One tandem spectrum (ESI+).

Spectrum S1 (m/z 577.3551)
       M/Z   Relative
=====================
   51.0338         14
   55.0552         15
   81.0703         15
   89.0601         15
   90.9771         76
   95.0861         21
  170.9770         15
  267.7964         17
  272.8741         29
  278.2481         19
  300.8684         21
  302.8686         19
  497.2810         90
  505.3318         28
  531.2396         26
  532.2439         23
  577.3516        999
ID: Low-mass fragments fit 95.0861 C7H11+, 89.0601 C4H9O2+, 81.0703 C6H9+. Commonly read as 89.0601 (polyethylene glycol unit), though other structures fit. Retention 40.3 min.

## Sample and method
Organism or sample type: Bathymodiolus brooksi
Mass spectrometer: Q Exactive
Preparation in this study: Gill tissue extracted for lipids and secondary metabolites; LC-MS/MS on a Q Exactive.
Run details: material: gill tissue
Title: Bathymodiolus comp
MassIVE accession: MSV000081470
